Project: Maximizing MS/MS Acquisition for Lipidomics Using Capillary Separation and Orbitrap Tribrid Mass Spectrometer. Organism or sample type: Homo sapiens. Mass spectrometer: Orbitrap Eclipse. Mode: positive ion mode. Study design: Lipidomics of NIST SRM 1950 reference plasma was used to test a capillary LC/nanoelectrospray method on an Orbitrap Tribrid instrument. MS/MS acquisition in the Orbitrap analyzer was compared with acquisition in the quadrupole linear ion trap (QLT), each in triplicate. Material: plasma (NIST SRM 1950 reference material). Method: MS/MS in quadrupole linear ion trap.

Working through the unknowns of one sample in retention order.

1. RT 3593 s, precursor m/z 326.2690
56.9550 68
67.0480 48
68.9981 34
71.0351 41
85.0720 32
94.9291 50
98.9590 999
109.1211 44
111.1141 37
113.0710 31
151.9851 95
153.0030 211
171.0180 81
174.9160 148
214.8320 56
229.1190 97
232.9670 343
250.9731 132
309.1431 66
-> Tentative composition C19H36NO3+. This scan alone may not settle the call. Much of the strong signal is not assigned to this ion.

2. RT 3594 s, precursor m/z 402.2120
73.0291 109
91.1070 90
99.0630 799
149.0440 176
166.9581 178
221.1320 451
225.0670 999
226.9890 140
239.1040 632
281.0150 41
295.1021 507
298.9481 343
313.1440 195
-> Likely siloxane background ion. This scan alone may not settle the call. (p = 0.93)

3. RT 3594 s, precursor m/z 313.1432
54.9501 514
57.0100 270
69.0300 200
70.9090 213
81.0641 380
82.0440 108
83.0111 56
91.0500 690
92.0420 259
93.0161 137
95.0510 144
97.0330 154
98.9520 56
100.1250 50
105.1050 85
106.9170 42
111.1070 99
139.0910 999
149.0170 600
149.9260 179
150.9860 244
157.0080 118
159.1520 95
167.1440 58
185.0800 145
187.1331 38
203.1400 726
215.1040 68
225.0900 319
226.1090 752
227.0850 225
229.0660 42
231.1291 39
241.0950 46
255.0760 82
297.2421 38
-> Fragment formulas: 227.0850 C18H11+, 225.0900 C15H13O2+, 185.0800 C9H13O4+. Tentative composition C19H21O4+. Much of the strong signal is not assigned to this ion.

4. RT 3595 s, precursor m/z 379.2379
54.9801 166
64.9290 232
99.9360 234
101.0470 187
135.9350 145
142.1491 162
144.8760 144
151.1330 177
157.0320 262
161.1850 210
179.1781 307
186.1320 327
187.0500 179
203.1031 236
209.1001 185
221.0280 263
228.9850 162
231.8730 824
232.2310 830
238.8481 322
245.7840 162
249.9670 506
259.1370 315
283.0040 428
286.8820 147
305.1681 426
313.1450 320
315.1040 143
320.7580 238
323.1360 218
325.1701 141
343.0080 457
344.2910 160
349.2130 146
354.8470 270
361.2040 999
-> Tentative composition C24H31N2O2+.

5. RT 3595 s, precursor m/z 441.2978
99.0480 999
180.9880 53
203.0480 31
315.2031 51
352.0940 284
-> Tentative composition C26H42NaO4+. Much of the strong signal is not assigned to this ion.

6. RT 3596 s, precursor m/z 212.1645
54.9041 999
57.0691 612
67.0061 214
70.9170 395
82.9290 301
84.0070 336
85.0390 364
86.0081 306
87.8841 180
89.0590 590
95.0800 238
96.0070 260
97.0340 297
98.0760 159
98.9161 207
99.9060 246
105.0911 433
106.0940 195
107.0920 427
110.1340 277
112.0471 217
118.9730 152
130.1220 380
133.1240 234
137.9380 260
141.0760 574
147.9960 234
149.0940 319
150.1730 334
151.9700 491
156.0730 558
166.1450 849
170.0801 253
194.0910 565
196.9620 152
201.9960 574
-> Tentative composition C12H22NO2+.

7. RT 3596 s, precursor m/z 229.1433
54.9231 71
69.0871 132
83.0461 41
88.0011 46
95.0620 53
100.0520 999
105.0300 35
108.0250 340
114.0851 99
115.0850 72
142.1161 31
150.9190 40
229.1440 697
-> Tentative composition C12H21O4+. (p = 0.66)

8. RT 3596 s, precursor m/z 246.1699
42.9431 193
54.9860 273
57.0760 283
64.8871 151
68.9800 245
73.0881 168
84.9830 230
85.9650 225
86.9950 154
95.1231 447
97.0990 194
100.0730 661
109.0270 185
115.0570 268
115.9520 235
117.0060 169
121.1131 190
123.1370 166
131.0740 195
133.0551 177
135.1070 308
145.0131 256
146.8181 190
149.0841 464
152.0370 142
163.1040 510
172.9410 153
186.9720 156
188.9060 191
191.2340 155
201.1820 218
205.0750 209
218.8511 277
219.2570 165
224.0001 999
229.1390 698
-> Tentative composition C12H24NO4+. Much of the strong signal is not assigned to this ion.

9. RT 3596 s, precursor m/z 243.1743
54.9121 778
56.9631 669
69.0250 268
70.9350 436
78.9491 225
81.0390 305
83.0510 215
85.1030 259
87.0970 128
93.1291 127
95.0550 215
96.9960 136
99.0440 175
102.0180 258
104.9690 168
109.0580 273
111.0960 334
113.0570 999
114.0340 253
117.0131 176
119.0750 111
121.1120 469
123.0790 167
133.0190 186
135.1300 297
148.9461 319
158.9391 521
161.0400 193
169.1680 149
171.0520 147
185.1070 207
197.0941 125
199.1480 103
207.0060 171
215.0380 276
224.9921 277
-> No confident match or formula.

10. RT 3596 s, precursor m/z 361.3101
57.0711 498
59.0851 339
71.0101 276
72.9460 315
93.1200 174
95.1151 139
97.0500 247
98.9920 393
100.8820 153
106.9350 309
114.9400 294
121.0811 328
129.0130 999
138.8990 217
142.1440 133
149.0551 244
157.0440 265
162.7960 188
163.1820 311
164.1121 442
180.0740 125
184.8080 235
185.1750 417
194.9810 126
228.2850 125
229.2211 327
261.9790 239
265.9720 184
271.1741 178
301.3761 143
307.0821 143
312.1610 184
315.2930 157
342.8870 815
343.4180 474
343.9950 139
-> Unknown.

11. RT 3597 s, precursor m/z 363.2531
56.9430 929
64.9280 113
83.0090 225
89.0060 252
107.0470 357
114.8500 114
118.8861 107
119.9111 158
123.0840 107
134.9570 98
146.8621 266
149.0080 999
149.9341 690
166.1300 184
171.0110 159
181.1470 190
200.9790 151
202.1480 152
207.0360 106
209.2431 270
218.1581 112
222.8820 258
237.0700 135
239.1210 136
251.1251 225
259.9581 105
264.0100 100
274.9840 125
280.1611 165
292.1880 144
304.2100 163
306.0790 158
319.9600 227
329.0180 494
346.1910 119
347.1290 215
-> Tentative composition C22H35O4+. Much of the strong signal is not assigned to this ion.

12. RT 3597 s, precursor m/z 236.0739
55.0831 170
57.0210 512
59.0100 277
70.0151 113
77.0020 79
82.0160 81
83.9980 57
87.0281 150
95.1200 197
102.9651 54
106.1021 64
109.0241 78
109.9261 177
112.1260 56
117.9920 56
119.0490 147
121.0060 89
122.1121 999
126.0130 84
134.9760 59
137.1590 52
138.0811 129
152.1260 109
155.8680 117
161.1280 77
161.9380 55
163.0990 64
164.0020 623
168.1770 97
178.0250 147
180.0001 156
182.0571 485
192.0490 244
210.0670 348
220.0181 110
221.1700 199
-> Tentative composition C12H14NO2S+. This scan alone may not settle the call. Much of the strong signal is not assigned to this ion.

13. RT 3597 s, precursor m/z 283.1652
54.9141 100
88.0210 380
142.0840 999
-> Tentative composition C14H23N2O4+. This scan alone may not settle the call. Much of the strong signal is not assigned to this ion.

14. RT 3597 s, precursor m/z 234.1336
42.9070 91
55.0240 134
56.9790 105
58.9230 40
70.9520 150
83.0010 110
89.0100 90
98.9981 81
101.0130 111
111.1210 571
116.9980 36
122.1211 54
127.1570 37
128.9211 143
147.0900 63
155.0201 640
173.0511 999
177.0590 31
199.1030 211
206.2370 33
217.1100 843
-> Tentative composition C10H20NO5+. Much of the strong signal is not assigned to this ion.

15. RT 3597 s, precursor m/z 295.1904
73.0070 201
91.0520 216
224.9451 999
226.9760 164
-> Likely siloxane background ion. This scan alone may not settle the call. (p = 0.93)
